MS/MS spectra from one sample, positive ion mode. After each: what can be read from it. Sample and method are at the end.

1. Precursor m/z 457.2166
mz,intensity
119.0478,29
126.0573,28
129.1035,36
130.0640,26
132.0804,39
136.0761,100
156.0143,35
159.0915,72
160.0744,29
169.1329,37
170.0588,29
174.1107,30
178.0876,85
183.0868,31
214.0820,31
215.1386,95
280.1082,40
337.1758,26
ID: Small ions: 159.0915 C10H11N2+, 129.1035 C6H13N2O+. Commonly read as 159.0915 (tryptophan immonium), though other structures fit. Formula: undetermined. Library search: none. Eluted at 3.6 min.

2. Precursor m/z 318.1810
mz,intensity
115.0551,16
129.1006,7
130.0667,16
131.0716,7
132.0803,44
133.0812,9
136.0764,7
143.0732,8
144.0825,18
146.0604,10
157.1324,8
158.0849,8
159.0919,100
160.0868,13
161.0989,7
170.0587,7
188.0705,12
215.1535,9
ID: Best ion formula, uncertain: C17H24N3O3+. Eluted at 3.7 min.
Candidates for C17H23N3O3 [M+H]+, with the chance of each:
tryptophylisoleucine, CCC(C)C(NC(=O)C(N)Cc1c[nH]c2ccccc12)C(=O)O 0.20
CC(C)CC(NC(=O)C(N)Cc1c[nH]c2ccccc12)C(=O)O 0.10
none of these 0.70
Peak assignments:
215.1535 C14H19N2+
188.0705 C11H10NO2+
160.0868 C9H10N3+
159.0919 C10H11N2+
146.0604 C9H8NO+
136.0764 C8H10NO+
132.0803 C9H10N+
115.0551 C9H7+

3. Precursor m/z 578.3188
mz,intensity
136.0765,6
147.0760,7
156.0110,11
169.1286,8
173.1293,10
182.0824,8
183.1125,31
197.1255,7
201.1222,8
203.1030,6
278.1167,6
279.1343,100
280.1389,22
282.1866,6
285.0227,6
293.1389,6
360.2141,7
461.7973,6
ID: Small ions: 147.0760 C5H11N2O3+, 136.0765 C8H10NO+. Formula: undetermined. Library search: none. Eluted at 3.7 min.

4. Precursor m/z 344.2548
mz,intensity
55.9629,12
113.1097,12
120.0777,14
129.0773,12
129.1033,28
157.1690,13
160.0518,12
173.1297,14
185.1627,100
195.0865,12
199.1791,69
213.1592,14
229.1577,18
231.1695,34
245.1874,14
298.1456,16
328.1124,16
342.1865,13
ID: The ion is C17H34N3O4+. A better scan would help confirm this. Much of the strong signal is not assigned to this ion. Eluted at 3.8 min.

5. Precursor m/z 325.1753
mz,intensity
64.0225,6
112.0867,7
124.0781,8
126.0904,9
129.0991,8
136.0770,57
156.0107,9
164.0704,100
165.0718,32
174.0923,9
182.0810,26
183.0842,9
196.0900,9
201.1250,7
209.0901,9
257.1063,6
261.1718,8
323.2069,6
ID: Best ion formula, uncertain: C16H25N2O5+. The call may need more than this one scan. Eluted at 3.8 min.
Peak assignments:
201.1250 C9H17N2O3+
182.0810 C9H12NO3+
174.0923 C11H12NO+
164.0704 C9H10NO2+
136.0770 C8H10NO+

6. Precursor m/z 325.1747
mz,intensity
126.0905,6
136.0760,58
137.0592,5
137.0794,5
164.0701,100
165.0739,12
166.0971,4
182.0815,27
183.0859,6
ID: Best ion formula, uncertain: C16H25N2O5+. The call may need more than this one scan. Eluted at 3.8 min.
Peak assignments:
182.0815 C9H12NO3+
164.0701 C9H10NO2+
137.0592 C8H9O2+
136.0760 C8H10NO+
126.0905 C7H12NO+

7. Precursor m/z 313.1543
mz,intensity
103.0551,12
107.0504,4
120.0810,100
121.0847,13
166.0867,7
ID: Tentatively Phe-Phe, NC(Cc1ccccc1)C(=O)NC(Cc1ccccc1)C(=O)O or a related isomer (C18H20N2O3, [M+H]+). Likely class: Carboxylic acids and derivatives. Eluted at 3.8 min.
Candidates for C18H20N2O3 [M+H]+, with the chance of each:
Phe-Phe, NC(Cc1ccccc1)C(=O)NC(Cc1ccccc1)C(=O)O 0.56
Cc1ccc(NC(=O)NC(Cc2ccccc2)C(=O)O)cc1C 0.03
none of these 0.41
Peak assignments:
166.0867 C9H12NO2+
120.0810 C8H10N+
107.0504 C7H7O+
103.0551 C8H7+

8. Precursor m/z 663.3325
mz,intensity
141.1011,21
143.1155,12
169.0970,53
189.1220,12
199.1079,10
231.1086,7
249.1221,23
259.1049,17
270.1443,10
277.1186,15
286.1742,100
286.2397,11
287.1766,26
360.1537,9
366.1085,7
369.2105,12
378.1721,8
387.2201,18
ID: C31H47N6O10+; most likely C31H46N6O10 as [M+H]+. No structure assigned. Eluted at 3.8 min.
Candidates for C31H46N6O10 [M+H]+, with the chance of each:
CC(NC(=O)C1CCCN1C(=O)C(NC(=O)C(Cc1ccccc1)NC(=O)C(N)CCC(=O)O)C(C)O)C(=O)NC(C(=O)O)C(C)C (in silico) 0.19
none of these 0.81
Peak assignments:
378.1721 C23H24NO4+
286.2397 C16H32NO3+
286.1742 C8H24N5O6+
270.1443 C12H20N3O4+
259.1049 C9H15N4O5+
231.1086 C8H15N4O4+
199.1079 C9H15N2O3+
169.0970 C8H13N2O2+

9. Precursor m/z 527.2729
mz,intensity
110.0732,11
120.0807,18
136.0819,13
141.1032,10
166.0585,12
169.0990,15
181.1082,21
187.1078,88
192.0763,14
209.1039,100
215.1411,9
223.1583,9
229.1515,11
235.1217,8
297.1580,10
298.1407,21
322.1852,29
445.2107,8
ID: Small ions: 141.1032 C7H13N2O+, 120.0807 C8H10N+. Commonly read as 120.0807 (phenylalanine immonium), though other structures fit. Formula: undetermined. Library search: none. Eluted at 3.9 min.

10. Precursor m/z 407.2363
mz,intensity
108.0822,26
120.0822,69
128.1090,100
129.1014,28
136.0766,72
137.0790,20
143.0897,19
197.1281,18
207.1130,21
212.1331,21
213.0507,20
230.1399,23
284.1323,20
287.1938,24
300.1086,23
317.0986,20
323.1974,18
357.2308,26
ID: Small ions: 136.0766 C8H10NO+, 120.0822 C8H10N+, 108.0822 C7H10N+. Commonly read as 136.0766 (tyrosine immonium), 120.0822 (phenylalanine immonium), though other structures fit. Formula: undetermined. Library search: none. Eluted at 4.0 min.

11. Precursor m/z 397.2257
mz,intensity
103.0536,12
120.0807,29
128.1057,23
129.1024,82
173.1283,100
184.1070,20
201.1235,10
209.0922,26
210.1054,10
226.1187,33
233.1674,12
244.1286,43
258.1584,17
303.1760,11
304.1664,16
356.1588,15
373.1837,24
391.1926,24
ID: Small ions: 120.0807 C8H10N+. Commonly read as 120.0807 (phenylalanine immonium), though other structures fit. Formula: undetermined. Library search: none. Eluted at 4.1 min.

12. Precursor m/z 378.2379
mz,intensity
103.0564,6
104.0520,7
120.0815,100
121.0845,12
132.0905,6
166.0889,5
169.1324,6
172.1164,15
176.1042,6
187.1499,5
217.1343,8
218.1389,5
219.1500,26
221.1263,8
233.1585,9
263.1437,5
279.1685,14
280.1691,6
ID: C20H32N3O4+; most likely C20H31N3O4 as [M+H]+. No structure assigned. A better scan would help confirm this. Eluted at 4.2 min.
Candidates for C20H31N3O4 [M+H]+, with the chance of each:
Phe-Val-Ile, CCC(C)C(NC(=O)C(NC(=O)C(N)Cc1ccccc1)C(C)C)C(=O)O 0.19
Phe-Val-Leu, CC(C)CC(NC(=O)C(NC(=O)C(N)Cc1ccccc1)C(C)C)C(=O)O 0.08
Val-Phe-Ile, CCC(C)C(NC(=O)C(Cc1ccccc1)NC(=O)C(N)C(C)C)C(=O)O 0.07
Leu-Phe-Val, CC(C)CC(N)C(=O)NC(Cc1ccccc1)C(=O)NC(C(=O)O)C(C)C 0.06
Val-Phe-Leu, CC(C)CC(NC(=O)C(Cc1ccccc1)NC(=O)C(N)C(C)C)C(=O)O 0.04
none of these 0.56
Peak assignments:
263.1437 C19H19O+
219.1500 C13H19N2O+
218.1389 C10H20NO4+
217.1343 C13H17N2O+
187.1499 C14H19+
176.1042 C6H14N3O3+
120.0815 C8H10N+

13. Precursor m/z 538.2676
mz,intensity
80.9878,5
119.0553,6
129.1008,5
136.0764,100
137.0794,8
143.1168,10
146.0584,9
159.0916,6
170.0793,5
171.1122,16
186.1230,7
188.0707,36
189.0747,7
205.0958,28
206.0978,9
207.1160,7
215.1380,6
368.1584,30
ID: Small ions: 159.0916 C10H11N2+, 136.0764 C8H10NO+. Commonly read as 136.0764 (tyrosine immonium), though other structures fit. Formula: undetermined. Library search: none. Eluted at 4.2 min.

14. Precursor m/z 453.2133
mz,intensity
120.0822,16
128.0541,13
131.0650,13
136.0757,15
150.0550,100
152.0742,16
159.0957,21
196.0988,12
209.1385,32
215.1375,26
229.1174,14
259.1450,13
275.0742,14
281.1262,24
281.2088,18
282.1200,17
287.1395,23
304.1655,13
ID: C24H29N4O5+; most likely C24H28N4O5 as [M+H]+. No structure assigned. A better scan would help confirm this. Eluted at 4.2 min.
Peak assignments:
304.1655 C16H22N3O3+
287.1395 C16H19N2O3+
282.1200 C13H18N2O5+•
281.1262 C12H17N4O4+
259.1450 C15H19N2O2+
229.1174 C10H17N2O4+
209.1385 C9H21O5+
196.0988 C13H12N2+•
150.0550 C8H8NO2+
136.0757 C8H10NO+
120.0822 C8H10N+

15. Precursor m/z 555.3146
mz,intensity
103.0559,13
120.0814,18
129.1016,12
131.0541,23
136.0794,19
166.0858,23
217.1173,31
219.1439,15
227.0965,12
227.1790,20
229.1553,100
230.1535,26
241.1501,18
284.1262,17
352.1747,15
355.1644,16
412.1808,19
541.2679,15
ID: Best ion formula, uncertain: C25H43N6O8+. The call may need more than this one scan. Eluted at 4.2 min.
Peak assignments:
412.1808 C17H26N5O7+
241.1501 C7H21N4O5+
230.1535 C15H20NO+
229.1553 C11H21N2O3+
227.1790 C17H23+
166.0858 C9H12NO2+
129.1016 C6H13N2O+
120.0814 C8H10N+

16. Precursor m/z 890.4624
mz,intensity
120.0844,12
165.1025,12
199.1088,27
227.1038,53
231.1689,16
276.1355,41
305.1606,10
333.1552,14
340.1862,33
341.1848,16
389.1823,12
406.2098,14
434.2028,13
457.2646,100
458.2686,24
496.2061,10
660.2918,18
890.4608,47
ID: C41H64N9O13+; most likely C41H63N9O13 as [M+H]+. No structure assigned. Eluted at 4.3 min.
Peak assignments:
890.4608 C41H64N9O13+ precursor
276.1355 C14H18N3O3+
199.1088 C9H15N2O3+
165.1025 C9H13N2O+

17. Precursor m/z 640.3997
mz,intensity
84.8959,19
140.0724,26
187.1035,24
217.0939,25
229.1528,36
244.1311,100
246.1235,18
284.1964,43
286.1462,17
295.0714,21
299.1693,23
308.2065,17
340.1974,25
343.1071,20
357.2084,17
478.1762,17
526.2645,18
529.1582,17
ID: Best ion formula, uncertain: C30H54N7O8+. A better scan would help confirm this. Eluted at 4.4 min.
Peak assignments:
526.2645 C22H36N7O8+
284.1964 C14H26N3O3+
246.1235 C13H16N3O2+
217.0939 C7H13N4O4+

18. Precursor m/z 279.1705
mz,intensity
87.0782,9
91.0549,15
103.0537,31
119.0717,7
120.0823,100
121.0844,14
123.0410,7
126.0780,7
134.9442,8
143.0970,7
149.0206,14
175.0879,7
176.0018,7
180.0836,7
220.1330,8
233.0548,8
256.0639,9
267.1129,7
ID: C15H23N2O3+; most likely C15H22N2O3 as [M+H]+. No structure assigned. Much of the strong signal is not assigned to this ion. Eluted at 4.5 min.

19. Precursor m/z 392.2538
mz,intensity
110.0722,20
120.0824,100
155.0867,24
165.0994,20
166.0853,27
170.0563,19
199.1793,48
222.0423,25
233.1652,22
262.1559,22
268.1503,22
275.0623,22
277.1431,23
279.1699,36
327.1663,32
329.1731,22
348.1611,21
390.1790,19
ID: Best ion formula, uncertain: C21H34N3O4+. Much of the strong signal is not assigned to this ion. Eluted at 4.5 min.

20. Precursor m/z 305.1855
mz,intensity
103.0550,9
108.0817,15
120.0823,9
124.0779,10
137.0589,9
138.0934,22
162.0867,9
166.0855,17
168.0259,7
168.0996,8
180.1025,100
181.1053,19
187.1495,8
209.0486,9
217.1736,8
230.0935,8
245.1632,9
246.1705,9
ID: C17H25N2O3+; most likely C17H24N2O3 as [M+H]+. No structure assigned. A better scan would help confirm this. Eluted at 4.6 min.
Peak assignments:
187.1495 C14H19+
180.1025 C10H14NO2+
166.0855 C9H12NO2+
137.0589 C8H9O2+
108.0817 C7H10N+
103.0550 C8H7+

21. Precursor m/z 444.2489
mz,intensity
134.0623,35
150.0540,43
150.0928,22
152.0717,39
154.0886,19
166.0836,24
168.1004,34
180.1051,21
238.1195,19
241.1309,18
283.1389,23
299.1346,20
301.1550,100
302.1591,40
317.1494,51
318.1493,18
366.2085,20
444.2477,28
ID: Best ion formula, uncertain: C24H34N3O5+. Eluted at 4.7 min.
Peak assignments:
444.2477 C24H34N3O5+ precursor
366.2085 C23H28NO3+
318.1493 C21H20NO2+
317.1494 C17H21N2O4+
301.1550 C17H21N2O3+
241.1309 C12H19NO4+•
238.1195 C11H16N3O3+
152.0717 C8H10NO2+
150.0928 C9H12NO+

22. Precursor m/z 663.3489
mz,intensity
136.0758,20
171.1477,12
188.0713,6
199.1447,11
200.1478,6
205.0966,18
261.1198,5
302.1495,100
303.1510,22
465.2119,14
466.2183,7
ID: Likely Tynorphin, CC(C)C(N)C(=O)NC(C(=O)NC(Cc1ccc(O)cc1)C(=O)N1CCCC1C(=O)NC(Cc1c[nH]c2ccccc12)C(=O)O)C(C)C or a close isomer (C35H46N6O7, [M+H]+). Likely class: Polypeptides. Eluted at 4.7 min.
Candidates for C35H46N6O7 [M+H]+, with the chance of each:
Tynorphin, CC(C)C(N)C(=O)NC(C(=O)NC(Cc1ccc(O)cc1)C(=O)N1CCCC1C(=O)NC(Cc1c[nH]c2ccccc12)C(=O)O)C(C)C 0.74
none of these 0.26
Peak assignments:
302.1495 C16H20N3O3+
261.1198 C9H17N4O5+
205.0966 C11H13N2O2+
199.1447 C10H19N2O2+
188.0713 C11H10NO2+
136.0758 C8H10NO+

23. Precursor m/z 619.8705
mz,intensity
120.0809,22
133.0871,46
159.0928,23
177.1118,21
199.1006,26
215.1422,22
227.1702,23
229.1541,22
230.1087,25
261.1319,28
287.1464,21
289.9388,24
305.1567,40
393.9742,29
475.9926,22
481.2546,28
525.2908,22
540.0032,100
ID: Likely inorganic or metal-containing ion. A better scan would help confirm this. Eluted at 4.9 min.

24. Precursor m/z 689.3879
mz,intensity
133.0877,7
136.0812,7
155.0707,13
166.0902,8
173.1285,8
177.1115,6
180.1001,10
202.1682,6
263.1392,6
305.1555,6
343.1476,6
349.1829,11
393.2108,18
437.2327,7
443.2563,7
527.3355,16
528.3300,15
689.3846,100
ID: Best ion formula, uncertain: C36H58NaO11+. Likely class: Prenol lipids. Eluted at 5.0 min.
Peak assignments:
689.3846 C36H58NaO11+ precursor
527.3355 C30H48NaO6+
437.2327 C25H34NaO5+
177.1115 C8H17O4+
155.0707 C8H11O3+

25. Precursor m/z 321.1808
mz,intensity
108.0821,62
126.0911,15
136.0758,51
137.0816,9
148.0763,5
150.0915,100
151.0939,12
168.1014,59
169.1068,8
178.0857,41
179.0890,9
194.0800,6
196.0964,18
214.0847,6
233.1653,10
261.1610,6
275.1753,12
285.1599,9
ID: C17H25N2O4+; most likely C17H24N2O4 as [M+H]+. No structure assigned. Eluted at 5.1 min.
Peak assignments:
285.1599 C17H21N2O2+
275.1753 C16H23N2O2+
261.1610 C15H21N2O2+
233.1653 C14H21N2O+
196.0964 C10H14NO3+
178.0857 C10H12NO2+
168.1014 C9H14NO2+
150.0915 C9H12NO+
148.0763 C9H10NO+
136.0758 C8H10NO+
126.0911 C7H12NO+
108.0821 C7H10N+

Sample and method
Organism or sample type: Homo sapiens
Instrument: maXis
Study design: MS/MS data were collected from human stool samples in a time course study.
Material: stool
Method: maXis instrument, MS/MS
Project: Human Stool Study from Human Stool
